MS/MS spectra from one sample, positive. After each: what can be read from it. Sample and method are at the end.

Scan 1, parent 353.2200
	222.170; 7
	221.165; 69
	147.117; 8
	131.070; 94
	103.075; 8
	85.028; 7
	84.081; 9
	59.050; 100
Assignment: By mass alone: 147.117 C11H15+, 131.070 C6H11O3+, 85.028 C4H5O2+, 84.081 C5H10N+, 59.050 C3H7O+. RT 198 s.

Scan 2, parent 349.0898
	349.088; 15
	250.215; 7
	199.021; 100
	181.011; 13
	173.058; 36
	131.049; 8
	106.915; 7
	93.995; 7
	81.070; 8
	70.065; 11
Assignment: Losses from the precursor: C6H8O6 to 173.058. By mass alone: 81.070 C6H9+, 70.065 C4H8N+. RT 185 s.

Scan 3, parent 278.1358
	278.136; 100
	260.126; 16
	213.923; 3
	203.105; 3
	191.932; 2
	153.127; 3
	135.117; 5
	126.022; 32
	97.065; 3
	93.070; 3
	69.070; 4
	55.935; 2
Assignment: Tentative composition C13H21NNaO4+. This scan alone may not settle the call. RT 190 s.

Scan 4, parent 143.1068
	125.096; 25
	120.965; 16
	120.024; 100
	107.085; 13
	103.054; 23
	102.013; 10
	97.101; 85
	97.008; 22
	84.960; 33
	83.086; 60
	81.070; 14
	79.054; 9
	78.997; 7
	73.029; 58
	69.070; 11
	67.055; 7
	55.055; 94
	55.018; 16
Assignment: C8H15O2+; most likely C8H14O2 as [M+H]+. No structure assigned. Confidence 0.88. RT 196 s.
Possible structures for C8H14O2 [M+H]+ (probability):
- CCCC1CCCC(=O)O1: 0.11
- gamma-Octanolactone, CCCCC1CCC(=O)O1: 0.08
- 4,7-dimethyloxepan-2-one, CC1CCC(C)OC(=O)C1: 0.03
- something else: 0.78
Peak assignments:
- 125.096 C8H13O+ (loss of H2O)
- 107.085 C8H11+ (loss of 2 H2O)
- 97.101 C7H13+ (loss of CH2O2)
- 83.086 C6H11+ (loss of C2H4O2)
- 81.070 C6H9+ (loss of C2H6O2)
- 79.054 C6H7+ (loss of C2H8O2)
- 73.029 C3H5O2+ (loss of C5H10)
- 69.070 C5H9+ (loss of C3H6O2)
- 67.055 C5H7+ (loss of C3H8O2)
- 55.055 C4H7+ (loss of C4H8O2)
- 55.018 C3H3O+ (loss of C5H12O)

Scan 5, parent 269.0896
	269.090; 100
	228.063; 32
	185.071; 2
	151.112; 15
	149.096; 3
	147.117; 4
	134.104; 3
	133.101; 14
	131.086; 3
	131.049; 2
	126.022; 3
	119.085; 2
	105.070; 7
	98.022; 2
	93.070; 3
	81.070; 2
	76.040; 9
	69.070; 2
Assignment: C13H14N2NaO3+; most likely C13H14N2O3 as [M+Na]+. No structure assigned. Confidence 0.73. RT 185 s.
Peak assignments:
- 269.090 precursor
- 228.063 C11H11NNaO3+ (loss of C2H3N)
- 185.071 C11H9N2O+ (loss of C2H5NaO2)
- 149.096 C10H13O+
- 133.101 C10H13+
- 131.086 C10H11+
- 131.049 C9H7O+
- 119.085 C9H11+
- 105.070 C8H9+
- 98.022 C2H5NNaO2+
- 93.070 C7H9+
- 81.070 C6H9+
- 76.040 C2H6NO2+
- 69.070 C5H9+

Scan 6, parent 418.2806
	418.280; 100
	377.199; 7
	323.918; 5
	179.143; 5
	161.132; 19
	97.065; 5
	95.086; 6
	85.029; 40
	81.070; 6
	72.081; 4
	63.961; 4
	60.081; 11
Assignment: Tentative formulas, best first: C21H40NO7+ (79% of fragment height). Assuming C21H40NO7+: fragment formulas: 179.143 C12H19O+, 161.132 C12H17+, 97.065 C6H9O+, 95.086 C7H11+, 85.029 C4H5O2+, 81.070 C6H9+. RT 192 s.

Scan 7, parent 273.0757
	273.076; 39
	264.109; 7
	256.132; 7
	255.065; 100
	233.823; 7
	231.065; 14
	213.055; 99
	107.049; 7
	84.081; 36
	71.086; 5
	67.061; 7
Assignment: Losses from the precursor: H2O to 255.065, C2H2O to 231.065, C2H4O2 to 213.055. By mass alone: 84.081 C5H10N+, 71.086 C5H11+. RT 187 s.

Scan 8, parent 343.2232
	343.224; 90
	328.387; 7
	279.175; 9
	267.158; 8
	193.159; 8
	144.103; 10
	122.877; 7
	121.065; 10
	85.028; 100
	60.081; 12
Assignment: Tentative composition C17H31N2O5+. Confidence 0.64. RT 197 s.
Peak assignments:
- 343.224 precursor
- 193.159 C13H21O+
- 144.103 C7H14NO2+
- 121.065 C8H9O+
- 85.028 C4H5O2+
- 60.081 C3H10N+

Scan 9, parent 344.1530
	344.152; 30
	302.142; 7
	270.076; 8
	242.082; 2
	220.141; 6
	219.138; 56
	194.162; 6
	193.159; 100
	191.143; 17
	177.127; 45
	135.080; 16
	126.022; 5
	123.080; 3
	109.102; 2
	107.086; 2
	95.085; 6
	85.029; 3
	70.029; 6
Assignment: Tentative composition C16H26NO5S+. Confidence 0.77. RT 201 s.
Peak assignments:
- 344.152 precursor
- 302.142 C14H24NO4S+ (loss of C2H2O)
- 219.138 C14H19O2+
- 193.159 C13H21O+
- 191.143 C13H19O+
- 177.127 C12H17O+
- 135.080 C9H11O+
- 126.022 C2H8NO3S+
- 95.085 C7H11+
- 70.029 C3H4NO+

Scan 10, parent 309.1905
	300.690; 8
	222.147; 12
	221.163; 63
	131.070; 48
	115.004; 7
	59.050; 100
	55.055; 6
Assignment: By mass alone: 59.050 C3H7O+, 55.055 C4H7+. RT 189 s.

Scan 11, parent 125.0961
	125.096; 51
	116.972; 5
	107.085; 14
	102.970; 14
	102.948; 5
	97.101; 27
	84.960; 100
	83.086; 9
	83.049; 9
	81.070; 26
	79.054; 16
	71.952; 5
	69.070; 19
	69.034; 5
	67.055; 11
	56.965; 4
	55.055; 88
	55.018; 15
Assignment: C8H13O+; most likely C8H12O as [M+H]+. No structure assigned. Confidence 0.77. RT 195 s.
Peak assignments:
- 125.096 precursor
- 107.085 C8H11+ (loss of H2O)
- 97.101 C7H13+ (loss of CO)
- 83.086 C6H11+ (loss of C2H2O)
- 83.049 C5H7O+ (loss of C3H6)
- 81.070 C6H9+ (loss of C2H4O)
- 79.054 C6H7+ (loss of C2H6O)
- 69.070 C5H9+ (loss of C3H4O)
- 69.034 C4H5O+ (loss of C4H8)
- 67.055 C5H7+ (loss of C3H6O)
- 55.055 C4H7+ (loss of C4H6O)
- 55.018 C3H3O+ (loss of C5H10)

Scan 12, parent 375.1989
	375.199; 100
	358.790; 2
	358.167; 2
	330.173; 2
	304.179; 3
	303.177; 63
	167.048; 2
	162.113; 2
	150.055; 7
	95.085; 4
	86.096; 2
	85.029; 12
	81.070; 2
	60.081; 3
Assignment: By mass alone: 95.085 C7H11+, 85.029 C4H5O2+. RT 198 s.

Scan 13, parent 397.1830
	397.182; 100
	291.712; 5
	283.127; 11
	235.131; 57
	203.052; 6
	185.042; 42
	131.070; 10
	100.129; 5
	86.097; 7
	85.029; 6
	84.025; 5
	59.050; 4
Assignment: Losses from the precursor: C6H10O5 to 235.131. By mass alone: 86.097 C5H12N+, 85.029 C4H5O2+, 59.050 C3H7O+. RT 198 s.

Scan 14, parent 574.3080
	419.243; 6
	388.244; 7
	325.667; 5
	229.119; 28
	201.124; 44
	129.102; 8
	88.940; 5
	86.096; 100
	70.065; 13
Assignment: By mass alone: 129.102 C6H13N2O+, 86.096 C5H12N+, 70.065 C4H8N+. Tentative formulas, best first: C25H44N5O10+ (88% of fragment height). RT 196 s.

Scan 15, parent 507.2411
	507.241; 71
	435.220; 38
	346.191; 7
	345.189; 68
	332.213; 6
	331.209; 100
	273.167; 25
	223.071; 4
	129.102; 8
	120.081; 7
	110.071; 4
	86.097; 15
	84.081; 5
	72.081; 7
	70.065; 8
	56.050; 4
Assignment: Losses from the precursor: C6H10O5 to 345.189, C6H8O6 to 331.209. By mass alone: 129.102 C6H13N2O+, 120.081 C8H10N+, 86.097 C5H12N+, 84.081 C5H10N+, 72.081 C4H10N+, 70.065 C4H8N+. Tentative formulas, best first: C19H35N6O10+ (91% of fragment height). RT 188 s.

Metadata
Species: Mus musculus
Acquired on: Q Exactive
Method: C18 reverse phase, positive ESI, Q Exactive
Material: kidney
Sex: female
Extract: methanol-water (1:1)
Title: ABX 3D Mouse Plates 17-21
MassIVE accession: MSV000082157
